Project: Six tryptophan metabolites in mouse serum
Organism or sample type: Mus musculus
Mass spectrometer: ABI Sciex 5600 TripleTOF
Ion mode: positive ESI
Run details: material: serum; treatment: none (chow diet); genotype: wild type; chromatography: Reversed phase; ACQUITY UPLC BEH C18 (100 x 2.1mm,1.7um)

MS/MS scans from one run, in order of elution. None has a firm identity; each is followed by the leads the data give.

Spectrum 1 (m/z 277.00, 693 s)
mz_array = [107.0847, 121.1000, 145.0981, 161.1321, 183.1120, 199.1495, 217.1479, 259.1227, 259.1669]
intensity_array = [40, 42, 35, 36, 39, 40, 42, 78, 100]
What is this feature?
Likely inorganic or metal-containing ion. A better scan would help confirm this.

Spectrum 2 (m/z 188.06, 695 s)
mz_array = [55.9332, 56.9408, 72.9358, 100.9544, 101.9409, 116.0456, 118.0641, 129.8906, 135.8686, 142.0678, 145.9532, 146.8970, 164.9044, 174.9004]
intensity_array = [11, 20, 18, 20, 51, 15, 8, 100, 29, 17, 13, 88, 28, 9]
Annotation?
Likely inorganic or metal-containing ion.

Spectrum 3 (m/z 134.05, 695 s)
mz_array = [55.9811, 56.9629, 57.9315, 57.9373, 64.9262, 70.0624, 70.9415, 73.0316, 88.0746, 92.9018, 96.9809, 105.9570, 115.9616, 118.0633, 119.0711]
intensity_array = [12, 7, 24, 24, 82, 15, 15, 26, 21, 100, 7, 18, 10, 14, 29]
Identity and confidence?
Likely inorganic or metal-containing ion. A better scan would help confirm this.

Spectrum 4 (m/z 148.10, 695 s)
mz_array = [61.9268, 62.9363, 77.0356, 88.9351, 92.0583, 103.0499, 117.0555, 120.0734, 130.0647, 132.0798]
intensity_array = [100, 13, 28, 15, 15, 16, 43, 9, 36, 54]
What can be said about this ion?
Likely inorganic or metal-containing ion. A better scan would help confirm this.

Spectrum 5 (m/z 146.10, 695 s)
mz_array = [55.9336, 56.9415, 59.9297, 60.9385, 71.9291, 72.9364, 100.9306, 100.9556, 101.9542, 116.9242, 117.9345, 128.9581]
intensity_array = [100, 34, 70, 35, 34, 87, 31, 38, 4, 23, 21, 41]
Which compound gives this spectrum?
Likely inorganic or metal-containing ion.

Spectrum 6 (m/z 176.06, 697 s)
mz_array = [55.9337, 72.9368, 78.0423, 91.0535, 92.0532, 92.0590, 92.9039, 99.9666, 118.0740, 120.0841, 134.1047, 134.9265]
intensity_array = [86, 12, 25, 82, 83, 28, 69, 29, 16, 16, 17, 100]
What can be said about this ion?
Likely inorganic or metal-containing ion. A better scan would help confirm this.

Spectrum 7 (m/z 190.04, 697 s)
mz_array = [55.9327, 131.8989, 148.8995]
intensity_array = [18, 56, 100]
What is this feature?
Likely inorganic or metal-containing ion. A better scan would help confirm this.

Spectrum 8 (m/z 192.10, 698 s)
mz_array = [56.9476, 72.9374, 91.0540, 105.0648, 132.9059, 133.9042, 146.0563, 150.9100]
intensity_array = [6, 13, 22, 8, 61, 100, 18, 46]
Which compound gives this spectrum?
Likely inorganic or metal-containing ion.
